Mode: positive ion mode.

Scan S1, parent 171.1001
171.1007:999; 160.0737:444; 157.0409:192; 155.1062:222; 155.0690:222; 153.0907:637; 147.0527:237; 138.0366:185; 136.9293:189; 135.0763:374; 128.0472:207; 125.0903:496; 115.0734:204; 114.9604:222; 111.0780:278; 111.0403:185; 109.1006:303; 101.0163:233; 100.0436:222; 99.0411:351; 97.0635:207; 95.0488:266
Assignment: Losses from the precursor: C2H4O2 to 111.0780. Small ions: 109.1006 C8H13+. No confident formula. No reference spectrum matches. RT 166 s.

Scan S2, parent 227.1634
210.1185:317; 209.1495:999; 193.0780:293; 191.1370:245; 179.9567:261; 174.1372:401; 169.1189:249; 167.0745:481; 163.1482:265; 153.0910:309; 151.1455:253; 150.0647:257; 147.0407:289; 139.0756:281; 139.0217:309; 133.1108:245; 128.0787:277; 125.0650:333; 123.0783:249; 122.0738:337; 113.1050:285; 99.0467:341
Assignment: The ion is C13H23O3+. A better scan would help confirm this. Much of the strong signal is not assigned to this ion. RT 166 s.

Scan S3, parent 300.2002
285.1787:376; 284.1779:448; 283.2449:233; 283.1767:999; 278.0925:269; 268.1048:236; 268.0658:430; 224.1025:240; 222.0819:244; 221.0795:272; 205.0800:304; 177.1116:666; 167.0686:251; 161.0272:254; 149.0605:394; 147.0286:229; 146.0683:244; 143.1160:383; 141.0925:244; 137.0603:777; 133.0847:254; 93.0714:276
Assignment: Ion formula probably C12H30NO7+. A better scan would help confirm this. Much of the strong signal is not assigned to this ion. RT 166 s.

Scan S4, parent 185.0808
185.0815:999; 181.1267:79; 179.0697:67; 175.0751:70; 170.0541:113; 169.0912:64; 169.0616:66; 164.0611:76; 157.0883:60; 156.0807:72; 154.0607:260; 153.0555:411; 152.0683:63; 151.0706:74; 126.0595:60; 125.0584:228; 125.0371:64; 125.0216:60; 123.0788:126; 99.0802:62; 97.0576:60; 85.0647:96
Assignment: Likely formula C9H12O4 ([M+H]+, ion C9H13O4+). RT 167 s.

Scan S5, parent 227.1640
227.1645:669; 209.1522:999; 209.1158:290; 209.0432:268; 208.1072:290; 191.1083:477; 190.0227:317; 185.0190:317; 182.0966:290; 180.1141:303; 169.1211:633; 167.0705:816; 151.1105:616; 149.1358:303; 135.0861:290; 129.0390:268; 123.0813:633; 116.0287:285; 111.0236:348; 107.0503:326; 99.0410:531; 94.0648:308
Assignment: The ion is C13H23O3+. Much of the strong signal is not assigned to this ion. RT 168 s.

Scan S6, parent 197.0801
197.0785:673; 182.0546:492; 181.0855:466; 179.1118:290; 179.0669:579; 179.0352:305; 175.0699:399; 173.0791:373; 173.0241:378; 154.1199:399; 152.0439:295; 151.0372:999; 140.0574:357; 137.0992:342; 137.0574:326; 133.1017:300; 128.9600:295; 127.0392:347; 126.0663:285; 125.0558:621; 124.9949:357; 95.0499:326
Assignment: Losses from the precursor: C2H6O to 151.0372. Small ions: 95.0499 C6H7O+. No confident formula. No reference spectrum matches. RT 169 s.

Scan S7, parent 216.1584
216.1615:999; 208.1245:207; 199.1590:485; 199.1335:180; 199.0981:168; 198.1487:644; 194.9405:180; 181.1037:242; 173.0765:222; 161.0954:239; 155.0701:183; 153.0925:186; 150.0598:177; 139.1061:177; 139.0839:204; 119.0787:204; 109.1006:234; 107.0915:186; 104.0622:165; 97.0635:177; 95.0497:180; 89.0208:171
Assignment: Losses from the precursor: H2O to 198.1487. Small ions: 109.1006 C8H13+. No confident formula. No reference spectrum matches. RT 169 s.

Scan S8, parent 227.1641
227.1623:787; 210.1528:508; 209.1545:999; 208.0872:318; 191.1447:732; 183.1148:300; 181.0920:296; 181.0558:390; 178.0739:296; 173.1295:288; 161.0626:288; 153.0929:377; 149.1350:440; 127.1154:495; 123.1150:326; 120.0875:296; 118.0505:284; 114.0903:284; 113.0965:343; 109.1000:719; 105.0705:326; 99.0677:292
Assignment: Small ions: 113.0965 C7H13O+. No confident formula. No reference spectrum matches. RT 169 s.

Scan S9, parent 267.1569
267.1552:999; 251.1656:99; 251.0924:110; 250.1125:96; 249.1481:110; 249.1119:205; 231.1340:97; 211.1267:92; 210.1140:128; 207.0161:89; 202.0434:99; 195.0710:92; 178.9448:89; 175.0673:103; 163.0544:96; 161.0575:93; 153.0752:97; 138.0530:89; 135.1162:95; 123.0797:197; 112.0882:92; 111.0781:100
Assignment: Ion formula probably C13H24NaO4+. A better scan would help confirm this. RT 170 s.

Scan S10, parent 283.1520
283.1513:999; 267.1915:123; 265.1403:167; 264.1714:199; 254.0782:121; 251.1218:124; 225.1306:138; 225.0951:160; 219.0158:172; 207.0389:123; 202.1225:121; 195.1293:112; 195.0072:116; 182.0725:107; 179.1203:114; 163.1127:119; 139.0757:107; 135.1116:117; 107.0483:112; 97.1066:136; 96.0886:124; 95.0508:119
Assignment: Ion formula probably C13H24NaO5+. A better scan would help confirm this. Much of the strong signal is not assigned to this ion. RT 170 s.

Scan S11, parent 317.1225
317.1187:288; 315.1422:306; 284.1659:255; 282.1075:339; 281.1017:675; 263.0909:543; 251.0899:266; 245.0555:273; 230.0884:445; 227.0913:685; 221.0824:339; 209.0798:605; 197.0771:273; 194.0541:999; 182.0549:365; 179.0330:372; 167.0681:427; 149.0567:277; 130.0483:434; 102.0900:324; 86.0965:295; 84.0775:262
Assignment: Losses from the precursor: 2 H2O to 281.1017, 3 H2O to 263.0909. Small ions: 86.0965 C5H12N+. Often a marker: 86.0965 (leucine or isoleucine immonium); isomers are possible. No confident formula. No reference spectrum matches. RT 170 s.

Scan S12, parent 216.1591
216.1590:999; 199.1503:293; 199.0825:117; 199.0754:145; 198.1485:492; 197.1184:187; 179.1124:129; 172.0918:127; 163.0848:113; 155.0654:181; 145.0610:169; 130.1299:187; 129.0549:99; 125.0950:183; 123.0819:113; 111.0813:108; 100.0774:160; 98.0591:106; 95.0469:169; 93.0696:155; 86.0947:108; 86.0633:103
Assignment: Likely formula C11H21NO3 ([M+H]+, ion C11H22NO3+). RT 170 s.

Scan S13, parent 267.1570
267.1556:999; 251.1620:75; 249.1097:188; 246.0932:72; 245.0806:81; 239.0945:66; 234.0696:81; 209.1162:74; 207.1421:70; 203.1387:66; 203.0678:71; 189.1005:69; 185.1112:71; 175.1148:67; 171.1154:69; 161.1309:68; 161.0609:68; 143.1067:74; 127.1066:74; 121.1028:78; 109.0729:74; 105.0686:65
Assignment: The ion is C13H24NaO4+. A better scan would help confirm this. RT 172 s.

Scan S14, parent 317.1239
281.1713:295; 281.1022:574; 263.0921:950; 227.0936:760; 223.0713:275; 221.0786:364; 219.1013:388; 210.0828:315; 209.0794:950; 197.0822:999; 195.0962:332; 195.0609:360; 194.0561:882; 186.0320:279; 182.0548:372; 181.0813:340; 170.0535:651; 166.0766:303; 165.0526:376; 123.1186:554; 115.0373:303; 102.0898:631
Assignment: Ion formula probably C14H21O8+. A better scan would help confirm this. RT 172 s.

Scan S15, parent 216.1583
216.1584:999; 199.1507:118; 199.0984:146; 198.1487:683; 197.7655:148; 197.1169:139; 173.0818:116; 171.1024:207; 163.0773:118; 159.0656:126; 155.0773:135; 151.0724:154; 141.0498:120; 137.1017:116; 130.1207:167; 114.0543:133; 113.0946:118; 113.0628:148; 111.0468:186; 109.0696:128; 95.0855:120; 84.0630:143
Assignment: Ion formula probably C11H22NO3+. A better scan would help confirm this. Much of the strong signal is not assigned to this ion. RT 172 s.

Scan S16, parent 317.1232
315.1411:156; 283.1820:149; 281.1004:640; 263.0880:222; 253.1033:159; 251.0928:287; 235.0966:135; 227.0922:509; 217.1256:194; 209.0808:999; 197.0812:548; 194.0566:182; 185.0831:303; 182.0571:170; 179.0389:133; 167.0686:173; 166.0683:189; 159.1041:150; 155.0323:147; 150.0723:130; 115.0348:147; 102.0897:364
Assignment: Ion formula probably C14H21O8+. RT 173 s.

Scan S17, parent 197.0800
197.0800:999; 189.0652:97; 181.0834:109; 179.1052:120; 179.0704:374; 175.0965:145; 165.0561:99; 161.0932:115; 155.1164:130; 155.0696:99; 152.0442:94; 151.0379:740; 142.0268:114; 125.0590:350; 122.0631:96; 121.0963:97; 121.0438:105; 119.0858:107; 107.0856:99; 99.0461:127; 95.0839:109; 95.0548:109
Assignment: The ion is C10H13O4+. A better scan would help confirm this. RT 173 s.

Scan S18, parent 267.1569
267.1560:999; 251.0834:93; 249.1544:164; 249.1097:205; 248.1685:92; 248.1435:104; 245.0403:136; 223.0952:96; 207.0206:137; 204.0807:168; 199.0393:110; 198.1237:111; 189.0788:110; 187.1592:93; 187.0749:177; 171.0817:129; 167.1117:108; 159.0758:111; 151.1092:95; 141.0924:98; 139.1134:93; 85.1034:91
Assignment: Ion formula probably C13H24NaO4+. A better scan would help confirm this. Much of the strong signal is not assigned to this ion. RT 173 s.

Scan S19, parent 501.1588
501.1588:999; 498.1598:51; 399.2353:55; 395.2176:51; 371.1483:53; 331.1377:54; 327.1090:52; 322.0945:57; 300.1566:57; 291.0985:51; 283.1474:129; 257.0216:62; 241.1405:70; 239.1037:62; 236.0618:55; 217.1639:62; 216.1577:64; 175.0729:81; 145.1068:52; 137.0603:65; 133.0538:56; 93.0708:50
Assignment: Ion formula probably C20H30NaO13+. Another ion of the same compound would help confirm this. RT 174 s.

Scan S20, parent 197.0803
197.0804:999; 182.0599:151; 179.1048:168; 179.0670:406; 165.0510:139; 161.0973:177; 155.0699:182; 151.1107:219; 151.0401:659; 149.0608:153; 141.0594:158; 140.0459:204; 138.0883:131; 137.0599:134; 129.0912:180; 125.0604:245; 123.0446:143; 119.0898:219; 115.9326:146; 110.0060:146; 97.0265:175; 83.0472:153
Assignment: Ion formula probably C10H13O4+. RT 174 s.

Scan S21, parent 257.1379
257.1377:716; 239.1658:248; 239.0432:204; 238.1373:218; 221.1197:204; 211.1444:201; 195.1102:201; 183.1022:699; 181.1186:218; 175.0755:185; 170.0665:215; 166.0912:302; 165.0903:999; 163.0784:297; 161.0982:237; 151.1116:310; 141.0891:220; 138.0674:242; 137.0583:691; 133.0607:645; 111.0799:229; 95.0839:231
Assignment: Ion formula probably C13H21O5+. Much of the strong signal is not assigned to this ion. RT 175 s.

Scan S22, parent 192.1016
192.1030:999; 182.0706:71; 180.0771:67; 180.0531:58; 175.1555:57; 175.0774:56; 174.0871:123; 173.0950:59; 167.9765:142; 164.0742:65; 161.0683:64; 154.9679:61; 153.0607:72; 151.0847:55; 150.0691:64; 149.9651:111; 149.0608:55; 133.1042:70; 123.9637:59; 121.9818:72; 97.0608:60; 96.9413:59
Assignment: Ion formula probably C11H14NO2+. RT 175 s.

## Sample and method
Listed for the study as a whole: Homo sapiens, environmental samples
Acquired on: maXis
Study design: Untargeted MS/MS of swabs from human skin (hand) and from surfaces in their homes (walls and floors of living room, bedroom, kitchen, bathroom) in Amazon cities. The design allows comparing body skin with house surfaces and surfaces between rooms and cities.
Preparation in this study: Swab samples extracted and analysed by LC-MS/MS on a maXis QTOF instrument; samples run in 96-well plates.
Material: house wall surface
Project: Amazon skin and environmental samples
Accession: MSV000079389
